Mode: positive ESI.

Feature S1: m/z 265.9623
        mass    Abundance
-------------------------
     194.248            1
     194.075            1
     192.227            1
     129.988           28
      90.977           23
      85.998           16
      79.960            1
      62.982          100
Likely inorganic or metal-containing ion. (p = 0.80). Observed at 12.0 min.

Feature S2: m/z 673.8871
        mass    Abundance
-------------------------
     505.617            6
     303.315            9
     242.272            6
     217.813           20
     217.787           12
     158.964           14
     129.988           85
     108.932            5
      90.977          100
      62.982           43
Likely inorganic or metal-containing ion. (p = 0.80). Observed at 12.0 min.

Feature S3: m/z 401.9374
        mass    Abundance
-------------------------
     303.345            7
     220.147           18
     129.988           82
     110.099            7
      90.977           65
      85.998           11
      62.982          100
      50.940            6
Likely inorganic or metal-containing ion. (p = 0.80). Observed at 12.1 min.

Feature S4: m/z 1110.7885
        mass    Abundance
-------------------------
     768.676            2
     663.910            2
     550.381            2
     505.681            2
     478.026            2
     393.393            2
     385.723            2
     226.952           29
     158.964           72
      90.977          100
Likely salt cluster ion: C16H12O28F6Na15+. (p = 0.89). Observed at 12.2 min.

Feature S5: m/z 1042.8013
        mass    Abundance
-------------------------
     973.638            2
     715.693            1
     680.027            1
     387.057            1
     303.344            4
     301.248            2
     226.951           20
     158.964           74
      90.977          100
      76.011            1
Likely salt cluster ion: C15H11O26F6Na14+. (p = 0.68). Observed at 12.2 min.

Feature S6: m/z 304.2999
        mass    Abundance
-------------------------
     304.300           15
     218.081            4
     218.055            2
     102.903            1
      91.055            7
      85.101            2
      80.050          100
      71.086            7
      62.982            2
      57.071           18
[M]+ of C21H38N; a weak lead is Benzododecinium, CCCCCCCCCCCC[N+](C)(C)Cc1ccccc1 or something close to it. (p = 0.60). Observed at 12.3 min.
Candidates for C21H38N [M]+, with the chance of each: Benzododecinium, CCCCCCCCCCCC[N+](C)(C)Cc1ccccc1 (60%) | Cetylpyridinium, CCCCCCCCCCCCCCCC[n+]1ccccc1 (6%) | not listed (34%)
Assigned peaks: m/z 304.300 C21H38N+ (precursor) | m/z 91.055 C7H7+ | m/z 80.050 C5H6N+ | m/z 71.086 C5H11+ | m/z 57.071 C4H9+

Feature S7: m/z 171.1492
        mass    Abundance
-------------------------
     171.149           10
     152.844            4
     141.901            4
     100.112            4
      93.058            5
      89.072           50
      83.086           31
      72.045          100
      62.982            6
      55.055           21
Ion C9H19N2O+, likely [M+H]+ of C9H18N2O; structure open. (p = 0.88). Observed at 12.5 min.
Candidates for C9H18N2O [M+H]+, with the chance of each: 3-Cyclohexyl-1,1-dimethylurea, CN(C)C(=O)NC1CCCCC1 (15%) | not listed (85%)
Assigned peaks: m/z 171.149 C9H19N2O+ (precursor) | m/z 100.112 C6H14N+ loss of C3H5NO | m/z 89.072 C3H9N2O+ loss of C6H10 | m/z 83.086 C6H11+ loss of C3H8N2O | m/z 72.045 C3H6NO+ loss of C6H13N | m/z 55.055 C4H7+ loss of C5H12N2O

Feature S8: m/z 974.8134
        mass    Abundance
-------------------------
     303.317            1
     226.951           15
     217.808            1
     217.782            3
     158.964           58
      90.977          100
Likely salt cluster ion: C14H14O28Na15+. (p = 0.79). Observed at 12.5 min.

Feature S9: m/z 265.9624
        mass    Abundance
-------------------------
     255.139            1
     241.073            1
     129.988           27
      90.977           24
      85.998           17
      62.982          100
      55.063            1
Likely inorganic or metal-containing ion. (p = 0.80). Observed at 12.6 min.

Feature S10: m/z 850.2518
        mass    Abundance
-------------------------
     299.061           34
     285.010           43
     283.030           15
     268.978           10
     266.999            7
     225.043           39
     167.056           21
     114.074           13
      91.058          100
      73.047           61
Likely siloxane background ion. (p = 0.95). Observed at 12.7 min.

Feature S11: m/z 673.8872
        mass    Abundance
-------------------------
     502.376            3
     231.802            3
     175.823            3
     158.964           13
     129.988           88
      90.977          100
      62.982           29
Likely inorganic or metal-containing ion. (p = 0.80). Observed at 12.8 min.

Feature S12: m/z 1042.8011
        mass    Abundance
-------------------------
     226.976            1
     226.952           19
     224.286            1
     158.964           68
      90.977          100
Likely salt cluster ion: C15H11O26F6Na14+. (p = 0.68). Observed at 12.8 min.

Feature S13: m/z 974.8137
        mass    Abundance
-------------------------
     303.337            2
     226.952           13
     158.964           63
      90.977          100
Likely salt cluster ion: C14H14O28Na15+. (p = 0.79). Observed at 12.9 min.

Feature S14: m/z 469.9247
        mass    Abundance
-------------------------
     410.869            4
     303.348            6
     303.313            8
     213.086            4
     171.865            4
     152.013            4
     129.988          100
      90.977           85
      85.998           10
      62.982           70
Likely inorganic or metal-containing ion. (p = 0.80). Observed at 12.9 min.

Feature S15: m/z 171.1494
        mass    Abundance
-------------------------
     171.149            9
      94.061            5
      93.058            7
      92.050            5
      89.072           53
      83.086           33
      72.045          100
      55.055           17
Ion C9H19N2O+, likely [M+H]+ of C9H18N2O; structure open. (p = 0.89). Observed at 13.0 min.
Candidates for C9H18N2O [M+H]+, with the chance of each: 3-Cyclohexyl-1,1-dimethylurea, CN(C)C(=O)NC1CCCCC1 (15%) | not listed (85%)
Assigned peaks: m/z 171.149 C9H19N2O+ (precursor) | m/z 92.050 C6H6N+ loss of C3H13NO | m/z 89.072 C3H9N2O+ loss of C6H10 | m/z 83.086 C6H11+ loss of C3H8N2O | m/z 72.045 C3H6NO+ loss of C6H13N | m/z 55.055 C4H7+ loss of C5H12N2O

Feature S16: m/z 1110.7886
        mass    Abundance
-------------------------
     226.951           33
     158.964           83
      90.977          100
Likely salt cluster ion: C16H12O28F6Na15+. This scan alone may not settle the call. (p = 0.88). Observed at 13.1 min.

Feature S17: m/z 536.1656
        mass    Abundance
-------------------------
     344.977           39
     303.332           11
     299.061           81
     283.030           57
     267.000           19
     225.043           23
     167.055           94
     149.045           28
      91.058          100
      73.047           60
Likely siloxane background ion. This scan alone may not settle the call. (p = 0.93). Observed at 13.1 min.

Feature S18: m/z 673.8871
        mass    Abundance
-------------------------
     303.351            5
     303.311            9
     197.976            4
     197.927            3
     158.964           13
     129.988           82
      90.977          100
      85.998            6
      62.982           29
Likely inorganic or metal-containing ion. (p = 0.80). Observed at 13.2 min.

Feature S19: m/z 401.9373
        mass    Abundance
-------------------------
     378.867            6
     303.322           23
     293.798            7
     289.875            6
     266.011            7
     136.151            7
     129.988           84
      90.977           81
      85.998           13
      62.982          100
Likely inorganic or metal-containing ion. (p = 0.80). Observed at 13.3 min.

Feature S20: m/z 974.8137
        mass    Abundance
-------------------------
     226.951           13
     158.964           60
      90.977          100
Likely salt cluster ion: C14H14O28Na15+. (p = 0.79). Observed at 13.3 min.

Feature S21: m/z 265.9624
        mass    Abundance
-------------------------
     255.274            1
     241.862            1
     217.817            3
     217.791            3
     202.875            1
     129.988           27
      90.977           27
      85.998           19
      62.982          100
Likely inorganic or metal-containing ion. (p = 0.80). Observed at 13.3 min.

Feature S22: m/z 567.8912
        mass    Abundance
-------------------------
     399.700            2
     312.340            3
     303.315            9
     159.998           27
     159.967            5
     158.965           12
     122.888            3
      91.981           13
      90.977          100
Likely inorganic or metal-containing ion. (p = 0.80). Observed at 13.3 min.

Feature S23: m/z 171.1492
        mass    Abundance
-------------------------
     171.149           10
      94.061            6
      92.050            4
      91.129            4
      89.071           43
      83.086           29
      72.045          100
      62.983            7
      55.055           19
Ion C9H19N2O+, likely [M+H]+ of C9H18N2O; structure open. (p = 0.88). Observed at 13.4 min.
Candidates for C9H18N2O [M+H]+, with the chance of each: 3-Cyclohexyl-1,1-dimethylurea, CN(C)C(=O)NC1CCCCC1 (15%) | not listed (85%)
Assigned peaks: m/z 171.149 C9H19N2O+ (precursor) | m/z 89.071 C3H9N2O+ loss of C6H10 | m/z 83.086 C6H11+ loss of C3H8N2O | m/z 72.045 C3H6NO+ loss of C6H13N | m/z 55.055 C4H7+ loss of C5H12N2O

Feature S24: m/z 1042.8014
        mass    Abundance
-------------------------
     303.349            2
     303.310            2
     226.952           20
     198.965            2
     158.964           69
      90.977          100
Likely salt cluster ion: C15H11O26F6Na14+. (p = 0.68). Observed at 13.4 min.

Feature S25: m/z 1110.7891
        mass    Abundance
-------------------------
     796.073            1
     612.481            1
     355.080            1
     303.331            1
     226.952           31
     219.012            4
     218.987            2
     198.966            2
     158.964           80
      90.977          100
Likely salt cluster ion: C16H12O28F6Na15+. (p = 0.89). Observed at 13.4 min.

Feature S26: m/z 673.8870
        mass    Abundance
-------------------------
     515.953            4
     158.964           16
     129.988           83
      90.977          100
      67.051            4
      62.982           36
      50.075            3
Likely inorganic or metal-containing ion. (p = 0.80). Observed at 13.6 min.

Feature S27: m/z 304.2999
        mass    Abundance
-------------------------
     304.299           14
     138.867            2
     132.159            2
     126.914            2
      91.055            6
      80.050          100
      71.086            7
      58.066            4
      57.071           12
[M]+ of C21H38N; a weak lead is Benzododecinium, CCCCCCCCCCCC[N+](C)(C)Cc1ccccc1 or something close to it. (p = 0.61). Observed at 13.8 min.
Candidates for C21H38N [M]+, with the chance of each: Benzododecinium, CCCCCCCCCCCC[N+](C)(C)Cc1ccccc1 (61%) | Cetylpyridinium, CCCCCCCCCCCCCCCC[n+]1ccccc1 (6%) | not listed (33%)
Assigned peaks: m/z 304.299 C21H38N+ (precursor) | m/z 91.055 C7H7+ | m/z 80.050 C5H6N+ | m/z 71.086 C5H11+ | m/z 58.066 C3H8N+ | m/z 57.071 C4H9+

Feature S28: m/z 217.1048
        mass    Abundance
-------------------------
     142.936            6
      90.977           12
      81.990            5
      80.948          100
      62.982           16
Likely inorganic or metal-containing ion. This scan alone may not settle the call. (p = 0.78). Observed at 13.8 min.

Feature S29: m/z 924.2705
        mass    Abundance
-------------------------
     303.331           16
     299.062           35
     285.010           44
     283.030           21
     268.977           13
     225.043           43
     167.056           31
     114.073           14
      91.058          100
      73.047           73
Likely siloxane background ion. (p = 0.95). Observed at 13.8 min.

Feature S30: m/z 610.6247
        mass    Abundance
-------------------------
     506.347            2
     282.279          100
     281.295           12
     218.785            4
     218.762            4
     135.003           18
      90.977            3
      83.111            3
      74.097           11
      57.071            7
Formula candidates: C38H80N3O2+, score 0.32. Observed at 13.9 min.

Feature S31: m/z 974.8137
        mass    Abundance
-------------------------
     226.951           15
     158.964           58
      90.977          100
Likely salt cluster ion: C14H14O28Na15+. (p = 0.79). Observed at 13.9 min.

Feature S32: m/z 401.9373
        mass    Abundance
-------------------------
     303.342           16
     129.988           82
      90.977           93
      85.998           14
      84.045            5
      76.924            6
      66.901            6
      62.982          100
Likely inorganic or metal-containing ion. (p = 0.80). Observed at 13.9 min.

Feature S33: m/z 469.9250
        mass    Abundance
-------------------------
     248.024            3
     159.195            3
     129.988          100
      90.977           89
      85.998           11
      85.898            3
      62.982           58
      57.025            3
Likely inorganic or metal-containing ion. (p = 0.80). Observed at 13.9 min.

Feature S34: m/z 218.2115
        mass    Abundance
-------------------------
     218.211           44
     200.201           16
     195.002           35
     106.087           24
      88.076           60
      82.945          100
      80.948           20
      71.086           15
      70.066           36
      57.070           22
Ion formula C12H28NO2+; adduct and structure open. Class: Fatty Acyls. (p = 0.99). Observed at 13.9 min.
Assigned peaks: m/z 218.211 C12H28NO2+ (precursor) | m/z 200.201 C12H26NO+ loss of H2O | m/z 71.086 C5H11+ loss of C7H17NO2 | m/z 57.070 C4H9+ loss of C8H19NO2

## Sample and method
Mass spectrometer: Q Exactive HF
Preparation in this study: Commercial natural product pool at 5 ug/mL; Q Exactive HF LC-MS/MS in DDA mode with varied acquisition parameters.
Run details: method: DDA, NCE 50; material: commercial natural products pool; dose: 5 ug/mL
Data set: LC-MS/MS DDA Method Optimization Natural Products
